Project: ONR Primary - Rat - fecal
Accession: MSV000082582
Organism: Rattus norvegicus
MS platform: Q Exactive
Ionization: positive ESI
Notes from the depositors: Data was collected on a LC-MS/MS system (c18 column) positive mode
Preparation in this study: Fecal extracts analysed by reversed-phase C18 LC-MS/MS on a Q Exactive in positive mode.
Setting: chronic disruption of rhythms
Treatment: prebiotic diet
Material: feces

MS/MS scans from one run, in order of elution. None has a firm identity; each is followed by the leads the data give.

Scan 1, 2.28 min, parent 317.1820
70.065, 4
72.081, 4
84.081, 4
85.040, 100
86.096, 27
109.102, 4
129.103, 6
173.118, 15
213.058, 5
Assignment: Tentative composition C13H25N4O5+. This spectrum alone may not be enough to confirm it. Estimated probability 0.64.
Peak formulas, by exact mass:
  173.118 C9H17O3+
  129.103 C6H13N2O+
  109.102 C8H13+
  86.096 C5H12N+
  85.040 C3H5N2O+
  72.081 C4H10N+
Structure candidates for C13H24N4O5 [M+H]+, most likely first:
  Ala-Asn-Leu, CC(C)CC(NC(=O)C(CC(N)=O)NC(=O)C(C)N)C(=O)O 8%
  Ala-Asn-Ile, CCC(C)C(NC(=O)C(CC(N)=O)NC(=O)C(C)N)C(=O)O 4%
  other 88%

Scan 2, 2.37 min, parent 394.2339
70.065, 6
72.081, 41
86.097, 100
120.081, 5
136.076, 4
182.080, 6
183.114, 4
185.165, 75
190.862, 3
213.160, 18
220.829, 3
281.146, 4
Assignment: [M+H]+ of C20H31N3O5; a weak lead is Leu-Val-Tyr, CC(C)CC(N)C(=O)NC(C(=O)NC(Cc1ccc(O)cc1)C(=O)O)C(C)C or something close to it. Class: Polypeptides. Estimated probability 0.52.
Peak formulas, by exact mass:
  213.160 C11H21N2O2+
  185.165 C10H21N2O+
  182.080 C9H12NO3+
  136.076 C8H10NO+
  120.081 C8H10N+
  86.097 C5H12N+
  72.081 C4H10N+
  70.065 C4H8N+
Structure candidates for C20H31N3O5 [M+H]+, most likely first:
  Leu-Val-Tyr, CC(C)CC(N)C(=O)NC(C(=O)NC(Cc1ccc(O)cc1)C(=O)O)C(C)C 41%
  Ile-Val-Tyr, CCC(C)C(N)C(=O)NC(C(=O)NC(Cc1ccc(O)cc1)C(=O)O)C(C)C 12%
  other 47%

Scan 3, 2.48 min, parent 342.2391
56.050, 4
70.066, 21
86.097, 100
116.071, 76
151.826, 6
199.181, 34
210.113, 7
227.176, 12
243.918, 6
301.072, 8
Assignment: [M+H]+ of C17H31N3O4; a weak lead is Ile-Ile-Pro, CCC(C)C(N)C(=O)NC(C(=O)N1CCCC1C(=O)O)C(C)CC or something close to it. Class: Carboxylic acids and derivatives. Estimated probability 0.52.
Peak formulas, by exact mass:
  227.176 C12H23N2O2+
  210.113 C11H16NO3+
  199.181 C11H23N2O+
  116.071 C5H10NO2+
  86.097 C5H12N+
  70.066 C4H8N+
  56.050 C3H6N+
Structure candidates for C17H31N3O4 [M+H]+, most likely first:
  Ile-Ile-Pro, CCC(C)C(N)C(=O)NC(C(=O)N1CCCC1C(=O)O)C(C)CC 25%
  Ile-Leu-Pro, CCC(C)C(N)C(=O)NC(CC(C)C)C(=O)N1CCCC1C(=O)O 8%
  Leu-Ile-Pro, CCC(C)C(NC(=O)C(N)CC(C)C)C(=O)N1CCCC1C(=O)O 5%
  Leu-Leu-Pro, CC(C)CC(N)C(=O)NC(CC(C)C)C(=O)N1CCCC1C(=O)O 5%
  other 57%

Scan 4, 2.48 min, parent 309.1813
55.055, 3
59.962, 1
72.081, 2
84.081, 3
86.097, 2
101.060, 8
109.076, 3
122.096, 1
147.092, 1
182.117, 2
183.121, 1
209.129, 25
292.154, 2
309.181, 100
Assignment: Tentative composition C16H25N2O4+. Estimated probability 0.58.
Peak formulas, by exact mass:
  309.181 C16H25N2O4+ (precursor)
  292.154 C16H22NO4+ loss of NH3
  209.129 C11H17N2O2+
  182.117 C10H16NO2+
  147.092 C9H11N2+
  122.096 C8H12N+
  109.076 C6H9N2+
  101.060 C5H9O2+
  86.097 C5H12N+
  84.081 C5H10N+
  72.081 C4H10N+
  55.055 C4H7+

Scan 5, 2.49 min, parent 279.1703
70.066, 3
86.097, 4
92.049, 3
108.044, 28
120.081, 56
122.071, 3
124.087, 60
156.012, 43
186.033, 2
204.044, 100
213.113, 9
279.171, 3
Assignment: Ion C15H23N2O3+, likely [M+H]+ of C15H22N2O3; structure open.

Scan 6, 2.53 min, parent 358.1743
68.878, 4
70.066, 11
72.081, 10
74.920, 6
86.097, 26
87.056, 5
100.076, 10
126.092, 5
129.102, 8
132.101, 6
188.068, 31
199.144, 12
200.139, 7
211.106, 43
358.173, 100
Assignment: [M+Na]+ of C17H25N3O4; a weak lead is Ala-Val-Phe, CC(N)C(=O)NC(C(=O)NC(Cc1ccccc1)C(=O)O)C(C)C or something close to it. Class: Polypeptides. Another ion of the same compound would help confirm this. Estimated probability 0.52.
Peak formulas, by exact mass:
  358.173 C17H25N3NaO4+ (precursor)
  211.106 C8H16N2NaO3+
  200.139 C9H18N3O2+
  199.144 C10H19N2O2+
  188.068 C9H11NNaO2+
  129.102 C6H13N2O+
  126.092 C7H12NO+
  100.076 C5H10NO+
  87.056 C3H7N2O+
  86.097 C5H12N+
  72.081 C4H10N+
  70.066 C4H8N+

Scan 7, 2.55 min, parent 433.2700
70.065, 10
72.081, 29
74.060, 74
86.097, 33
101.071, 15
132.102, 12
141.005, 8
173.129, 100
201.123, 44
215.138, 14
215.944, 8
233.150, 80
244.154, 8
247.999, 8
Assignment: Candidate ion formulas, none certain: C24H37N2O5+ (score 0.53, explains 88%). Assuming C24H37N2O5+: main product ions: 244.154 C12H22NO4+, 233.150 C10H21N2O4+, 215.138 C10H19N2O3+, 201.123 C9H17N2O3+, 173.129 C8H17N2O2+, 132.102 C6H14NO2+, 101.071 C4H9N2O+, 86.097 C5H12N+, 74.060 C3H8NO+, 72.081 C4H10N+, 70.065 C4H8N+.

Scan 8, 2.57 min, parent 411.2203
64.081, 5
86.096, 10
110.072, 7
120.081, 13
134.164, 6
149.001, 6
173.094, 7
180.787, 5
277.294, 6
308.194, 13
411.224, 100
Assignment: Ion C17H32N4NaO6+, likely [M+Na]+ of C17H32N4O6; structure open. Class: Polypeptides. Another ion of the same compound would help confirm this. Estimated probability 0.89.
Peak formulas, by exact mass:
  411.224 C17H32N4NaO6+ (precursor)
  308.194 C14H27N3NaO3+
  173.094 C10H14NaO+
  120.081 C8H10N+
  110.072 C5H8N3+
  86.096 C5H12N+

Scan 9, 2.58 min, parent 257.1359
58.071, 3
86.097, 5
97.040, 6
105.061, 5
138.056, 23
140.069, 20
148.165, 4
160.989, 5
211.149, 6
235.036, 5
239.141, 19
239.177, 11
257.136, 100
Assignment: Small ions: 97.040 C4H5N2O+, 86.097 C5H12N+. Often a marker: 86.097 (leucine or isoleucine immonium); isomers are possible.

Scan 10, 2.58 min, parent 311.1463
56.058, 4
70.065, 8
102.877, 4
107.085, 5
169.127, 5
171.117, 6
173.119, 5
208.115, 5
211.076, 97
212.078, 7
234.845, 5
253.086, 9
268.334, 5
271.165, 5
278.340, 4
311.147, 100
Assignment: Tentative composition C14H24NaO6+. A better scan would help confirm this.

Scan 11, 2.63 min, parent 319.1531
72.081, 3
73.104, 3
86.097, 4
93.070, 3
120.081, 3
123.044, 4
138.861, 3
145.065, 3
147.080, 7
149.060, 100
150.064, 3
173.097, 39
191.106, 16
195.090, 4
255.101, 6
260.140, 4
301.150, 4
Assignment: Tentative composition C18H23O5+. Estimated probability 0.70.
Peak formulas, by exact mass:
  255.101 C16H15O3+ loss of C2H8O2
  191.106 C12H15O2+
  173.097 C12H13O+
  149.060 C9H9O2+
  147.080 C10H11O+
  123.044 C7H7O2+

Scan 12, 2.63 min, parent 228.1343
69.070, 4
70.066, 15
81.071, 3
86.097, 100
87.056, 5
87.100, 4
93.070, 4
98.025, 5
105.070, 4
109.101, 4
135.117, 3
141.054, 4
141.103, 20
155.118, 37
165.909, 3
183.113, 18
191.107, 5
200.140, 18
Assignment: Tentative composition C10H18N3O3+. This spectrum alone may not be enough to confirm it. Estimated probability 0.83.
Peak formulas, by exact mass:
  200.140 C9H18N3O2+ loss of CO
  183.113 C9H15N2O2+ loss of CH3NO
  155.118 C8H15N2O+ loss of C2H3NO2
  141.103 C7H13N2O+ loss of C3H5NO2
  109.101 C8H13+
  98.025 C4H4NO2+
  87.056 C3H7N2O+
  86.097 C5H12N+
  70.066 C4H8N+

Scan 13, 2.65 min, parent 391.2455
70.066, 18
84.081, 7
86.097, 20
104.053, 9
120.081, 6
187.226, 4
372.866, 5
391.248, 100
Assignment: Small ions: 120.081 C8H10N+, 86.097 C5H12N+, 84.081 C5H10N+, 70.066 C4H8N+. Often a marker: 120.081 (phenylalanine immonium), 86.097 (leucine or isoleucine immonium), 84.081 (lysine or pipecolate immonium); isomers are possible.

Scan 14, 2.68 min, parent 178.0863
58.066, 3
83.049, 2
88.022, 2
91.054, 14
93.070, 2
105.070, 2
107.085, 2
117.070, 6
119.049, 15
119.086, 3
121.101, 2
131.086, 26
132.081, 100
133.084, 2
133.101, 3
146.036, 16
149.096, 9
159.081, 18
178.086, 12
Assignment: Ion C10H12NO2+, likely [M+H]+ of C10H11NO2; structure open. Estimated probability 0.88.
Peak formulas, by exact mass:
  178.086 C10H12NO2+ (precursor)
  146.036 C9H6O2+•
  132.081 C9H10N+ loss of CH2O2
  119.049 C8H7O+ loss of C2H5NO
  117.070 C9H9+ loss of CH3NO2
  91.054 C7H7+ loss of C3H5NO2
Structure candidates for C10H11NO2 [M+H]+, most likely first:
  1,2,3,4-Tetrahydroisoquinoline-3-carboxylic acid, O=C(O)C1Cc2ccccc2CN1 11%
  O=C(O)C1NCCc2ccccc21 3%
  other 86%

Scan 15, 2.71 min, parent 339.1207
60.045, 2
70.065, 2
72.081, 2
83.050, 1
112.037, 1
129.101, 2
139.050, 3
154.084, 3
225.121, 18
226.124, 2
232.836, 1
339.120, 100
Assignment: Small ions: 139.050 C6H7N2O2+, 83.050 C5H7O+, 72.081 C4H10N+, 70.065 C4H8N+, 60.045 C2H6NO+.

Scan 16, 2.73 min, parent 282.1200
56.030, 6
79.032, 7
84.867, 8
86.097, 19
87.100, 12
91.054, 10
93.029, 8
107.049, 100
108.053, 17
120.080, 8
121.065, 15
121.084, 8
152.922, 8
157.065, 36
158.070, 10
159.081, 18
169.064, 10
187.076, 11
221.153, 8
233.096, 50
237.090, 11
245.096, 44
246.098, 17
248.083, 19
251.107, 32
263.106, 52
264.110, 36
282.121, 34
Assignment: Losses from the precursor: H2O to 264.110. Small ions: 121.065 C8H9O+, 120.080 C8H10N+, 107.049 C7H7O+, 91.054 C7H7+, 86.097 C5H12N+. Often a marker: 86.097 (leucine or isoleucine immonium); isomers are possible.

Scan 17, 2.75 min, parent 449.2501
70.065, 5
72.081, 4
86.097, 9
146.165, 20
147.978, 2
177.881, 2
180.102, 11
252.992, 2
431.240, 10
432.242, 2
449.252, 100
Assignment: Losses from the precursor: H2O to 431.240. Candidate ion formulas, none certain: C21H33N6O5+ (score 0.54, explains 75%). The first would be C21H32N6O5 as [M+H]+. Assuming C21H33N6O5+: main product ions: 431.240 C21H31N6O4+, 180.102 C10H14NO2+, 146.165 C7H20N3+, 86.097 C5H12N+, 72.081 C4H10N+, 70.065 C4H8N+.

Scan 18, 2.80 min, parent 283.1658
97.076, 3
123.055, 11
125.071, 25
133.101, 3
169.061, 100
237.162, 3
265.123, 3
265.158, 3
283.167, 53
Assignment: Candidate ion formulas, none certain: C14H23N2O4+ (score 0.83, explains 72%). The first would be C14H22N2O4 as [M+H]+. Assuming C14H23N2O4+: fragment formulas: 169.061 C7H9N2O3+, 125.071 C6H9N2O+, 123.055 C6H7N2O+.

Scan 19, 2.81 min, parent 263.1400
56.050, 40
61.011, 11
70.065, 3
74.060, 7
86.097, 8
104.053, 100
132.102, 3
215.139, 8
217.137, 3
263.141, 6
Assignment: Small ions: 86.097 C5H12N+, 74.060 C3H8NO+, 56.050 C3H6N+.
